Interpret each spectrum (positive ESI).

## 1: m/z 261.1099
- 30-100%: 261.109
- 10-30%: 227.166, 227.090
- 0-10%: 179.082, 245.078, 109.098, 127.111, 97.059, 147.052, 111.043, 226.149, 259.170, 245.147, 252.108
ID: Ion formula probably C13H18NaO4+. A better scan would help confirm this. Eluted at 4.1 min.

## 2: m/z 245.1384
- 30-100%: 245.138 [C12H21O5+ (precursor)]
- 10-30%: 227.127 [C12H19O4+ (loss of H2O)], 189.113 [C9H17O4+ (loss of C3H4O)], 125.097
- 0-10%: 97.100 [C7H13+], 171.100, 228.129, 107.087, 198.186, 126.102, 229.147, 218.176, 135.082, 189.177
ID: The ion is C12H21O5+. A better scan would help confirm this. Confidence 0.94. Eluted at 3.1 min.

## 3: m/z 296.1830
- 30-100%: 133.087, 89.059, 177.112, 139.052
- 10-30%: 151.040 [C8H7O3+], 237.088, 279.132, 163.078, 107.073 [C7H9N+•], 209.116 [C12H17O3+ (loss of C4H9NO)], 199.073, 131.052, 127.075 [C7H11O2+], 99.081 [C6H11O+]
ID: Ion formula probably C16H26NO4+. A better scan would help confirm this. Confidence 0.66. Eluted at 3.1 min.

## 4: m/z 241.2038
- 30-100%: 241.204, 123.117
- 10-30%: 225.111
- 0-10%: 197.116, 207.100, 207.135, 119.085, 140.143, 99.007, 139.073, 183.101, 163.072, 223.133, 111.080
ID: Low-mass fragments fit 140.143 C9H18N+. Eluted at 3.7 min.

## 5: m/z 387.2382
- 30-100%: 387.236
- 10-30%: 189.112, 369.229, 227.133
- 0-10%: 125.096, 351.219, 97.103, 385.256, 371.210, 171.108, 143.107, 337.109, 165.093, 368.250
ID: Ion formula probably C20H35O7+. Eluted at 4.3 min.

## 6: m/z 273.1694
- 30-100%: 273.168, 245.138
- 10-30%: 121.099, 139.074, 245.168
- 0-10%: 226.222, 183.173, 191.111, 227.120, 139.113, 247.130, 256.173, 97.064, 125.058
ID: Ion formula probably C14H25O5+. A better scan would help confirm this. Eluted at 4.5 min.

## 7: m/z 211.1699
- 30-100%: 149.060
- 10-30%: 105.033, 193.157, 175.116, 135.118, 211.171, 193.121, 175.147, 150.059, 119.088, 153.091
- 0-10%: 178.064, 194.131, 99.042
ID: Ion formula probably C13H23O2+. Much of the strong signal is not assigned to this ion. Eluted at 3.7 min.

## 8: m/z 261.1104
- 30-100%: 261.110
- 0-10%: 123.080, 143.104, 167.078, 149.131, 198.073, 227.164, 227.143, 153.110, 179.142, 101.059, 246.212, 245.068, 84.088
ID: Ion formula probably C13H18NaO4+. A better scan would help confirm this. Eluted at 4.2 min.

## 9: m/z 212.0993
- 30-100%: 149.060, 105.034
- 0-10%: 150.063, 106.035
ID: [M+H]+ of C11H14O4, probably 2-(2-Hydroxyethoxy)ethyl benzoate, O=C(OCCOCCO)c1ccccc1. Class: Benzene and substituted derivatives. What was isolated is the M+1 isotope of that ion. Confidence 0.77. Eluted at 3.4 min.

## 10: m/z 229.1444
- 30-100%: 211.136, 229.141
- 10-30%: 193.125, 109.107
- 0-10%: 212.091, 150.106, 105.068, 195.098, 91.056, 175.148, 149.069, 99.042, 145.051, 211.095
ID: Ion formula probably C12H21O4+. A better scan would help confirm this. Eluted at 4.6 min.

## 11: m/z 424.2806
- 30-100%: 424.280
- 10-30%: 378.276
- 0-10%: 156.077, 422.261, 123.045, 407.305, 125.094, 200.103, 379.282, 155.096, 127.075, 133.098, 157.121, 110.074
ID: Precursor loses CH2O2 to 378.276. Ranked ion formulas (unconfirmed): C22H38N3O5+ (67% of fragment height). Eluted at 3.8 min.

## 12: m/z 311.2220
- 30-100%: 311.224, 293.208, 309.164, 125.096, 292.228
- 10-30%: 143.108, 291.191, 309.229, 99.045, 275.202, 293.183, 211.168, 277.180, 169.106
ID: C18H31O4+; most likely C18H30O4 as [M+H]+. No structure assigned. Eluted at 3.7 min.

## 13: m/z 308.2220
- 30-100%: 308.221 [C18H30NO3+ (precursor)]
- 10-30%: 290.213 [C18H28NO2+ (loss of H2O)]
- 0-10%: 291.216, 262.222, 179.129 [C11H17NO+•], 273.189, 183.097, 163.114, 193.151, 220.160, 209.154 [C13H21O2+ (loss of C5H9NO)], 289.105, 107.045, 123.115
ID: C18H30NO3+; most likely C18H29NO3 as [M+H]+. No structure assigned. Confidence 0.80. Eluted at 3.9 min.
Possible structures for C18H29NO3 [M+H]+ (probability): 17% O=C(O)CC1(CN2CC3(CCCCC3)CC2=O)CCCCC1 | 83% not listed

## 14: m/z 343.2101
- 30-100%: 163.075 [C10H11O2+], 181.048 [C9H9O4+], 291.192
- 10-30%: 327.178 [C17H27O6+ (loss of CH4)], 165.093, 325.201 [C18H29O5+ (loss of H2O)], 341.265, 251.159, 147.117 [C11H15+], 289.175, 323.187, 167.085 [C13H11+], 292.197, 307.191 [C18H27O4+ (loss of 2 H2O)]
ID: Ion formula probably C18H31O6+. Confidence 0.68. Eluted at 3.7 min.

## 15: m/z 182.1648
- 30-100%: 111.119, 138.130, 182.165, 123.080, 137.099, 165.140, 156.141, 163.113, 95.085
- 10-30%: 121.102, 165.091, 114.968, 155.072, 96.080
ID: Ion formula probably C10H20N3+. Eluted at 4.4 min.

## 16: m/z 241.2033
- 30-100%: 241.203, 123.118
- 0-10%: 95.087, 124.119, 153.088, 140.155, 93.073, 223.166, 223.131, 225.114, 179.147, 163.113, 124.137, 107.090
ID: Unknown. Eluted at 3.7 min.

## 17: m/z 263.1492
- 30-100%: 245.139 [C12H21O5+ (loss of H2O)], 227.128 [C12H19O4+ (loss of 2 H2O)], 189.112 [C9H17O4+ (loss of C3H6O2)]
- 10-30%: 125.097 [C8H13O+], 171.103
- 0-10%: 246.141, 97.101 [C7H13+], 228.132, 227.162, 190.116, 107.086 [C8H11+], 153.090
ID: A weak lead: MG 9:1;O2, C12H22O6, [M+H]+. Confidence 0.51. Eluted at 3.1 min.

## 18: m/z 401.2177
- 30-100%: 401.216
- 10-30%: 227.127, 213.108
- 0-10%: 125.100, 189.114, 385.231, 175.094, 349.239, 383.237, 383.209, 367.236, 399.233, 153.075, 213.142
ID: Ion formula probably C20H33O8+. A better scan would help confirm this. Eluted at 4.2 min.

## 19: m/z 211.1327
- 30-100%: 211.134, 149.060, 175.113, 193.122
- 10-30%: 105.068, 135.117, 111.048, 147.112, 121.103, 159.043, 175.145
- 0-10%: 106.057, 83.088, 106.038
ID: The ion is C12H19O3+. Eluted at 4.6 min.

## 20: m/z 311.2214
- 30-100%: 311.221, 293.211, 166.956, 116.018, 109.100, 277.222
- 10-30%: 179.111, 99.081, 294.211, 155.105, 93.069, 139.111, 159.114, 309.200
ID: The ion is C18H31O4+. Eluted at 4.6 min.

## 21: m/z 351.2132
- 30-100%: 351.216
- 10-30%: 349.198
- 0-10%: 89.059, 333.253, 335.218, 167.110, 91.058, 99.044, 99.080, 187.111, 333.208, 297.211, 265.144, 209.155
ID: Ion formula probably C20H31O5+. A better scan would help confirm this. Eluted at 4.7 min.

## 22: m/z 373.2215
- 30-100%: 211.169 [C13H23O2+]
- 10-30%: 193.159 [C13H21O+], 135.117 [C10H15+], 212.173, 175.147 [C13H19+]
- 0-10%: 109.102 [C8H13+], 137.096 [C9H13O+], 119.084 [C9H11+], 209.155 [C13H21O2+], 133.101 [C10H13+], 89.060 [C4H9O2+], 133.085, 373.217, 371.238
ID: Tentatively CC1=C(CCC(C)OC2OC(CO)C(O)C(O)C2O)C(C)(C)CC(=O)C1 or a related isomer (C19H32O7, [M+H]+). Class: Fatty Acyls. Confidence 0.55. Eluted at 3.2 min.
Possible structures for C19H32O7 [M+H]+ (probability): 55% CC1=C(CCC(C)OC2OC(CO)C(O)C(O)C2O)C(C)(C)CC(=O)C1 | 45% not listed

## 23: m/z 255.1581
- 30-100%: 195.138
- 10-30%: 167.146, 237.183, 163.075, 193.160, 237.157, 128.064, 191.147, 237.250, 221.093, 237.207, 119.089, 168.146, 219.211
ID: Precursor loses C2H4O2 to 195.138. Eluted at 4.7 min.

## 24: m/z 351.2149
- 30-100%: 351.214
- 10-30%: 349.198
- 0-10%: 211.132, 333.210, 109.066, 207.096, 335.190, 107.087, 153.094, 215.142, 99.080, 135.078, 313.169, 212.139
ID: Ion formula probably C20H31O5+. A better scan would help confirm this. Eluted at 3.7 min.

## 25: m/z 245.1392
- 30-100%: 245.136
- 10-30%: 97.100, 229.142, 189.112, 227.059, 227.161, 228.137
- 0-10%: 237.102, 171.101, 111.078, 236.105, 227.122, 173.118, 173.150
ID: Ion formula probably C12H21O5+. A better scan would help confirm this. Eluted at 4.5 min.

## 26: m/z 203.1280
- 30-100%: 203.128 [C10H19O4+ (precursor)]
- 10-30%: 139.076 [C8H11O2+ (loss of C2H8O2)], 157.087
- 0-10%: 157.123 [C9H17O2+ (loss of CH2O2)], 185.116, 111.081 [C7H11O+ (loss of C3H8O3)], 175.099, 83.086 [C6H11+], 129.090 [C7H13O2+ (loss of C3H6O2)], 139.118, 95.084, 150.077, 166.095, 186.230
ID: The ion is C10H19O4+. A better scan would help confirm this. Confidence 0.95. Eluted at 4.0 min.
Possible structures for C10H18O4 [M+H]+ (probability): 12% 8-ethoxy-8-oxooctanoic acid, CCOC(=O)CCCCCCC(=O)O | 88% not listed

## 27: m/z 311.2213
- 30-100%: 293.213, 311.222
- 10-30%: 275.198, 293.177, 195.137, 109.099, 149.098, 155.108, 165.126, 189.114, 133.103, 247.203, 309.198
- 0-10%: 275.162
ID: Ion formula probably C18H31O4+. A better scan would help confirm this. Eluted at 4.6 min.

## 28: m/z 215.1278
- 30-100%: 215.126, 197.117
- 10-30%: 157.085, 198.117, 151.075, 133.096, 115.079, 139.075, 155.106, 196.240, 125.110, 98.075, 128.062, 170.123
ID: Precursor loses H2O to 197.117, C2H4O2 to 155.106. Eluted at 4.0 min.

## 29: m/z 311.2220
- 30-100%: 211.170 [C13H23O2+], 293.211 [C18H29O3+ (loss of H2O)], 311.221 [C18H31O4+ (precursor)], 309.224, 275.203
- 10-30%: 155.106 [C9H15O2+], 295.188 [C17H27O4+ (loss of CH4)], 209.116 [C12H17O3+], 193.159 [C13H21O+], 125.096 [C8H13O+], 294.219 [C18H30O3+•], 123.081 [C8H11O+], 207.138 [C13H19O2+], 189.126
ID: Ion formula probably C18H31O4+. Confidence 0.72. Eluted at 3.9 min.

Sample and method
Source given for the study: Homo sapiens
Instrument: maXis
Preparation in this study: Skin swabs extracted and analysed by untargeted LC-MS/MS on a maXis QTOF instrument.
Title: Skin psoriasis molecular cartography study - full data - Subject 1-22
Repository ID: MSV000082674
